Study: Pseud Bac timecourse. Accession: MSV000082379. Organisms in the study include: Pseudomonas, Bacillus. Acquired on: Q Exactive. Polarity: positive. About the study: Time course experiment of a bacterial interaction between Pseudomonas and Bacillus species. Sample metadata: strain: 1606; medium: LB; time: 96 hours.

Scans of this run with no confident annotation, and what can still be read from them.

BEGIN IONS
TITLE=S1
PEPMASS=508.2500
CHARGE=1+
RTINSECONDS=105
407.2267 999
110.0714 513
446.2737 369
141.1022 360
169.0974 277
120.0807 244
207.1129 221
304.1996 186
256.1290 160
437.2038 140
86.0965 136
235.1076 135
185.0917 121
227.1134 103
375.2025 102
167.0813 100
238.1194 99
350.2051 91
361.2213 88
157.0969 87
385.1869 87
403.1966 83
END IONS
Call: Likely formula C22H33N7O7 ([M+H]+, ion C22H34N7O7+). A better scan would help confirm this. (p = 0.84).
Ranked candidates for C22H33N7O7 [M+H]+: CCC(C)C(NC(=O)CNC(=O)C1CCC(=O)N1)C(=O)NC(Cc1cnc[nH]1)C(=O)NC(C)C(=O)O (in silico): 0.17; not listed: 0.83
Fragment ions: 437.2038: C20H29N4O7+ (loss of C2H5N3); 385.1869: C20H25N4O4+ (loss of C2H9N3O3); 375.2025: C19H27N4O4+ (loss of C3H7N3O3); 256.1290: C11H18N3O4+; 238.1194: C11H16N3O3+; 235.1076: C12H15N2O3+; 207.1129: C11H15N2O2+; 185.0917: C8H13N2O3+; 169.0974: C8H13N2O2+; 167.0813: C8H11N2O2+; 157.0969: C7H13N2O2+; 141.1022: C7H13N2O+; 120.0807: C8H10N+; 110.0714: C5H8N3+; 86.0965: C5H12N+

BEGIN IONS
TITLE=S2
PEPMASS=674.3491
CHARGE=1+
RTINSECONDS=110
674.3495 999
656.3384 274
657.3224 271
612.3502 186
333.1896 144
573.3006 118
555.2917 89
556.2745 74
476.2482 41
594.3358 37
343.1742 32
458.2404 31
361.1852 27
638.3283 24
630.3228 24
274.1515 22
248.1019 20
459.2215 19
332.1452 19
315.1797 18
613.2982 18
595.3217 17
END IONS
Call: Ion formula probably C30H49N7NaO9+. (p = 0.64).
Fragment ions: 674.3495: C30H49N7NaO9+ precursor; 657.3224: C30H46N6NaO9+ (loss of NH3); 656.3384: C30H47N7NaO8+ (loss of H2O); 612.3502: C29H47N7NaO6+ (loss of CH2O3); 595.3217: C29H44N6NaO6+ (loss of CH5NO3); 573.3006: C26H42N6NaO7+ (loss of C4H7NO2); 274.1515: C10H20N5O4+

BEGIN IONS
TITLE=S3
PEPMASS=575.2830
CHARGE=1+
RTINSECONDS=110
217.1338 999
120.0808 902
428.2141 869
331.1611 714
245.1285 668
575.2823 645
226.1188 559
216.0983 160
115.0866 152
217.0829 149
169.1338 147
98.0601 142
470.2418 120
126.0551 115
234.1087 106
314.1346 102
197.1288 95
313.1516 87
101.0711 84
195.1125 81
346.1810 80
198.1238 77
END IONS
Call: [M+H]+ of C27H38N6O8; probably NC(=O)CCC(NC(=O)C1CCCN1C(=O)C1CCCN1C(=O)C(N)Cc1ccccc1)C(=O)NC(CO)C(=O)O or a near isomer. Class: Polypeptides. (p = 0.78).
Ranked candidates for C27H38N6O8 [M+H]+: NC(=O)CCC(NC(=O)C1CCCN1C(=O)C1CCCN1C(=O)C(N)Cc1ccccc1)C(=O)NC(CO)C(=O)O: 0.78; not listed: 0.22
Fragment ions: 575.2823: C27H39N6O8+ precursor; 428.2141: C18H30N5O7+ (loss of C9H9NO); 346.1810: C23H24NO2+; 331.1611: C13H23N4O6+; 314.1346: C13H20N3O6+; 313.1516: C13H21N4O5+; 245.1285: C14H17N2O2+; 234.1087: C8H16N3O5+; 226.1188: C10H16N3O3+; 217.1338: C13H17N2O+; 216.0983: C8H14N3O4+; 198.1238: C9H16N3O2+; 197.1288: C10H17N2O2+; 195.1125: C10H15N2O2+; 169.1338: C9H17N2O+; 126.0551: C6H8NO2+; 120.0808: C8H10N+; 115.0866: C5H11N2O+; 101.0711: C4H9N2O+; 98.0601: C5H8NO+

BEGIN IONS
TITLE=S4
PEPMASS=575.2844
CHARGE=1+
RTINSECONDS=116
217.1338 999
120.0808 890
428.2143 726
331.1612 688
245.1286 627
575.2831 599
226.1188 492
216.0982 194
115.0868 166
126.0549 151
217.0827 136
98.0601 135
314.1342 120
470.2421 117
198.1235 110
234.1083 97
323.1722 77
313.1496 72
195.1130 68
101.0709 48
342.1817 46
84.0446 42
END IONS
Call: [M+H]+ of C27H38N6O8; probably NC(=O)CCC(NC(=O)C1CCCN1C(=O)C1CCCN1C(=O)C(N)Cc1ccccc1)C(=O)NC(CO)C(=O)O or a near isomer. Class: Polypeptides. (p = 0.79).
Ranked candidates for C27H38N6O8 [M+H]+: NC(=O)CCC(NC(=O)C1CCCN1C(=O)C1CCCN1C(=O)C(N)Cc1ccccc1)C(=O)NC(CO)C(=O)O: 0.79; not listed: 0.21
Fragment ions: 575.2831: C27H39N6O8+ precursor; 428.2143: C18H30N5O7+ (loss of C9H9NO); 342.1817: C19H24N3O3+; 331.1612: C13H23N4O6+; 323.1722: C15H23N4O4+; 314.1342: C13H20N3O6+; 313.1496: C13H21N4O5+; 245.1286: C14H17N2O2+; 234.1083: C8H16N3O5+; 226.1188: C10H16N3O3+; 217.1338: C13H17N2O+; 216.0982: C8H14N3O4+; 198.1235: C9H16N3O2+; 195.1130: C10H15N2O2+; 126.0549: C6H8NO2+; 120.0808: C8H10N+; 115.0868: C5H11N2O+; 101.0709: C4H9N2O+; 98.0601: C5H8NO+; 84.0446: C4H6NO+

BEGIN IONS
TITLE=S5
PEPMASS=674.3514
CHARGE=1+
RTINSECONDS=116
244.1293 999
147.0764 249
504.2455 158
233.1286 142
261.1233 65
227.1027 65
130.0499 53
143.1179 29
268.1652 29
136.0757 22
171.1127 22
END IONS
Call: Likely formula C30H49N7O9 ([M+Na]+, ion C30H49N7NaO9+). Class: Polypeptides. Another ion of the same compound would help confirm this. (p = 0.88).
Fragment ions: 261.1233: C14H17N2O3+; 233.1286: C13H17N2O2+; 147.0764: C5H11N2O3+; 130.0499: C5H8NO3+

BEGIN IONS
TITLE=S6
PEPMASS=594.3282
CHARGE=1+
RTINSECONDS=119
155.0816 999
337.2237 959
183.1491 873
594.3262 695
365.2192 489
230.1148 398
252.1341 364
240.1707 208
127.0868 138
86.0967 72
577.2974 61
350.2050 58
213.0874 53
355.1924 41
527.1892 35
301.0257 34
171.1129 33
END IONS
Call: Tentatively CCC(C)C(NC(=O)C1CCCN1C(=O)CNC(=O)C1CCCN1)C(=O)N1CCCC1C(=O)NC(CC(N)=O)C(=O)O or a related isomer (C27H43N7O8, [M+H]+). (p = 0.70).
Ranked candidates for C27H43N7O8 [M+H]+: CCC(C)C(NC(=O)C1CCCN1C(=O)CNC(=O)C1CCCN1)C(=O)N1CCCC1C(=O)NC(CC(N)=O)C(=O)O: 0.70; CC(C)CC(NC(=O)C1CCCN1C(=O)CNC(=O)C1CCCN1)C(=O)N1CCCC1C(=O)NC(CC(N)=O)C(=O)O (in silico): 0.04; not listed: 0.26
Fragment ions: 594.3262: C27H44N7O8+ precursor; 577.2974: C27H41N6O8+ (loss of NH3); 365.2192: C18H29N4O4+; 355.1924: C11H27N6O7+; 252.1341: C12H18N3O3+; 240.1707: C12H22N3O2+; 230.1148: C10H12N7+; 213.0874: C9H13N2O4+; 183.1491: C10H19N2O+; 155.0816: C7H11N2O2+; 127.0868: C6H11N2O+; 86.0967: C5H12N+

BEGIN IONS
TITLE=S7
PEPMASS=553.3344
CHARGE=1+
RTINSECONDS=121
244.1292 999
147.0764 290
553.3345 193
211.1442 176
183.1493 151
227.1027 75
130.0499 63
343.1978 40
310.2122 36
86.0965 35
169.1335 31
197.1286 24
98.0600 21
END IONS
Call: Tentatively CC(C)CC(N)C(=O)N1CCCC1C(=O)NC(C(=O)N1CCCC1C(=O)NC(CCC(N)=O)C(=O)O)C(C)C or a related isomer (C26H44N6O7, [M+H]+). (p = 0.54).
Ranked candidates for C26H44N6O7 [M+H]+: CC(C)CC(N)C(=O)N1CCCC1C(=O)NC(C(=O)N1CCCC1C(=O)NC(CCC(N)=O)C(=O)O)C(C)C: 0.54; CCC(C)C(N)C(=O)N1CCCC1C(=O)NC(C(=O)N1CCCC1C(=O)NC(CCC(N)=O)C(=O)O)C(C)C (in silico): 0.07; not listed: 0.39
Fragment ions: 553.3345: C26H45N6O7+ precursor; 244.1292: C10H18N3O4+; 227.1027: C10H15N2O4+; 211.1442: C11H19N2O2+; 183.1493: C10H19N2O+; 147.0764: C5H11N2O3+; 130.0499: C5H8NO3+

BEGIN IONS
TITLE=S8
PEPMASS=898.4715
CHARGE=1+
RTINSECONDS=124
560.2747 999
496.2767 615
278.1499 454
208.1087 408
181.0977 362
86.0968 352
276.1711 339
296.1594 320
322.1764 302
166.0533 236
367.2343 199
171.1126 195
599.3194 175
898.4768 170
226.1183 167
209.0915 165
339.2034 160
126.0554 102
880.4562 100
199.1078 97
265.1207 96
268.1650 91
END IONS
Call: Small ions: 126.0554 C6H8NO2+, 86.0968 C5H12N+. Possible markers: 86.0968 (leucine or isoleucine immonium). Formula: undetermined. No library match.

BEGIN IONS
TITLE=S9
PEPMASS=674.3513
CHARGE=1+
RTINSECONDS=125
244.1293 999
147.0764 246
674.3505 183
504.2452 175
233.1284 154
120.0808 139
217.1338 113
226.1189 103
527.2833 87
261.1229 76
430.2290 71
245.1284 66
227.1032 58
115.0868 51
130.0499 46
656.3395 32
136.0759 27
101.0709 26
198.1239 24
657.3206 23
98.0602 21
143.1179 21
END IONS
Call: Tentatively CC(N)C(=O)NC(C(=O)N1CCCC1C(=O)NC(Cc1ccc(O)cc1)C(=O)N1CCCC1C(=O)NC(CCC(N)=O)C(=O)O)C(C)C or a related isomer (C32H47N7O9, [M+H]+). (p = 0.50).
Fragment ions: 674.3505: C32H48N7O9+ precursor; 527.2833: C23H39N6O8+ (loss of C9H9NO); 504.2452: C24H34N5O7+ (loss of C8H14N2O2); 430.2290: C18H32N5O7+; 261.1229: C14H17N2O3+; 245.1284: C14H17N2O2+; 244.1293: C10H18N3O4+; 233.1284: C13H17N2O2+; 226.1189: C10H16N3O3+; 217.1338: C13H17N2O+; 147.0764: C5H11N2O3+; 130.0499: C5H8NO3+; 120.0808: C8H10N+; 115.0868: C5H11N2O+

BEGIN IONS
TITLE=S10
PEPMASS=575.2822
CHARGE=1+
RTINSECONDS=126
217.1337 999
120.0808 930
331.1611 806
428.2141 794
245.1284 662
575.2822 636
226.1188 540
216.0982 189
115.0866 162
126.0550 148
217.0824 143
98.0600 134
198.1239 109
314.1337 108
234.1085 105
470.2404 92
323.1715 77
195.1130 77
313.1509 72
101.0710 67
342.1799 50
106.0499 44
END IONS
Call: [M+H]+ of C27H38N6O8; probably NC(=O)CCC(NC(=O)C1CCCN1C(=O)C1CCCN1C(=O)C(N)Cc1ccccc1)C(=O)NC(CO)C(=O)O or a near isomer. Class: Polypeptides. (p = 0.78).
Ranked candidates for C27H38N6O8 [M+H]+: NC(=O)CCC(NC(=O)C1CCCN1C(=O)C1CCCN1C(=O)C(N)Cc1ccccc1)C(=O)NC(CO)C(=O)O: 0.78; not listed: 0.22
Fragment ions: 575.2822: C27H39N6O8+ precursor; 470.2404: C24H32N5O5+ (loss of C3H7NO3); 428.2141: C18H30N5O7+ (loss of C9H9NO); 331.1611: C13H23N4O6+; 313.1509: C13H21N4O5+; 245.1284: C14H17N2O2+; 234.1085: C8H16N3O5+; 226.1188: C10H16N3O3+; 217.1337: C13H17N2O+; 217.0824: C8H13N2O5+; 216.0982: C8H14N3O4+; 198.1239: C9H16N3O2+; 195.1130: C10H15N2O2+; 126.0550: C6H8NO2+; 120.0808: C8H10N+; 115.0866: C5H11N2O+; 106.0499: C3H8NO3+; 101.0710: C4H9N2O+; 98.0600: C5H8NO+

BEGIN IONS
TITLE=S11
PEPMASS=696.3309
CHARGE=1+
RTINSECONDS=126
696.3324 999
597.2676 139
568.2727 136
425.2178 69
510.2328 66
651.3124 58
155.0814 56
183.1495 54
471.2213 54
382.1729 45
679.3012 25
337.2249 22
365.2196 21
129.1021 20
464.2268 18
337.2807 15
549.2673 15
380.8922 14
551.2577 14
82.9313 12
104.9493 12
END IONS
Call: Likely formula C32H47N7O9 ([M+Na]+, ion C32H47N7NaO9+). A better scan would help confirm this. (p = 0.90).
Ranked candidates for C32H47N7O9 [M+Na]+: CC(N)C(=O)NC(C(=O)N1CCCC1C(=O)NC(Cc1ccc(O)cc1)C(=O)N1CCCC1C(=O)NC(CCC(N)=O)C(=O)O)C(C)C: 0.35; CC(=O)NCCCCC(N)C(=O)N1CCCC1C(=O)NC(Cc1ccc(O)cc1)C(=O)N1CCCC1C(=O)NC(CCC(N)=O)C(=O)O (in silico): 0.04; not listed: 0.61
Fragment ions: 696.3324: C32H47N7NaO9+ precursor; 651.3124: C31H44N6NaO8+ (loss of CH3NO); 597.2676: C29H37N6O8+ (loss of C3H10NNaO); 551.2577: C26H36N6NaO6+ (loss of C6H11NO3); 337.2807: C15H37N4O4+; 183.1495: C10H19N2O+; 155.0814: C7H11N2O2+; 129.1021: C6H13N2O+

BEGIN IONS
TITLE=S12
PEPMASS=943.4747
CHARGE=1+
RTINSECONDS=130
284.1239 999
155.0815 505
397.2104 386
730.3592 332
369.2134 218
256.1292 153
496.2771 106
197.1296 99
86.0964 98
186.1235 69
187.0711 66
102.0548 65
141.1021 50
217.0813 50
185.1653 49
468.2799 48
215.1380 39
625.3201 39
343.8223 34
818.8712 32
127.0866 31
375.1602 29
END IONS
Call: Small ions: 155.0815 C7H11N2O2+, 102.0548 C4H8NO2+, 86.0964 C5H12N+. Formula: undetermined. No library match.

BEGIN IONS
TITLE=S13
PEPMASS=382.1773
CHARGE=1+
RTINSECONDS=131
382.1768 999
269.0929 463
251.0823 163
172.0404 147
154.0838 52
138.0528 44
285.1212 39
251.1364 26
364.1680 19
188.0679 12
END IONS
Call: Tentatively Ile-Pro-Met, CCC(C)C(N)C(=O)N1CCCC1C(=O)NC(CCSC)C(=O)O or a related isomer (C16H29N3O4S, [M+Na]+). Another ion of the same compound would help confirm this. (p = 0.51).
Fragment ions: 382.1768: C16H29N3NaO4S+ precursor; 364.1680: C16H27N3NaO3S+ (loss of H2O); 269.0929: C10H18N2NaO3S+ (loss of C6H11NO); 251.1364: C11H20N2NaO3+ (loss of C5H9NOS); 251.0823: C10H16N2NaO2S+ (loss of C6H13NO2); 154.0838: C6H13NNaO2+; 138.0528: C5H9NNaO2+

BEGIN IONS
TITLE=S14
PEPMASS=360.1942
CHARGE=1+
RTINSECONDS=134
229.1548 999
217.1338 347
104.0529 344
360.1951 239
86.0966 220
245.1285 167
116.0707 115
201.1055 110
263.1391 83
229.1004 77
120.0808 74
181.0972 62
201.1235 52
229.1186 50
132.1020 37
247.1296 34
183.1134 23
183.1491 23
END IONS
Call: Likely formula C16H29N3O4S ([M+H]+, ion C16H30N3O4S+). (p = 0.92).
Ranked candidates for C16H29N3O4S [M+H]+: Met-Pro-Ile, CCC(C)C(NC(=O)C1CCCN1C(=O)C(N)CCSC)C(=O)O: 0.26; Met-Pro-Leu, CSCCC(N)C(=O)N1CCCC1C(=O)NC(CC(C)C)C(=O)O: 0.21; not listed: 0.53
Fragment ions: 360.1951: C16H30N3O4S+ precursor; 263.1391: C14H19N2O3+ (loss of C2H11NOS); 245.1285: C14H17N2O2+ (loss of C2H13NO2S); 229.1548: C11H21N2O3+ (loss of C5H9NOS); 229.1186: C10H17N2O4+ (loss of C6H13NS); 229.1004: C10H17N2O2S+ (loss of C6H13NO2); 217.1338: C13H17N2O+ (loss of C3H13NO3S); 201.1235: C9H17N2O3+ (loss of C7H13NOS); 201.1055: C9H17N2OS+ (loss of C7H13NO3); 181.0972: C9H13N2O2+ (loss of C7H17NO2S); 120.0808: C8H10N+; 116.0707: C5H10NO2+; 104.0529: C4H10NS+; 86.0966: C5H12N+

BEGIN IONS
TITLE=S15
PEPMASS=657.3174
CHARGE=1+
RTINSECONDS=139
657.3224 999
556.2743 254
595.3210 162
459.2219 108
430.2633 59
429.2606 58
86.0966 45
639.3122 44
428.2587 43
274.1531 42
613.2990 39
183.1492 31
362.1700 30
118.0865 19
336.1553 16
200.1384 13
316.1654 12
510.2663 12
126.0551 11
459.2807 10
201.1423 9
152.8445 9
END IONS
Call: Small ions: 118.0865 C5H12NO2+, 86.0966 C5H12N+. Possible markers: 86.0966 (leucine or isoleucine immonium). Formula: undetermined. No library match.
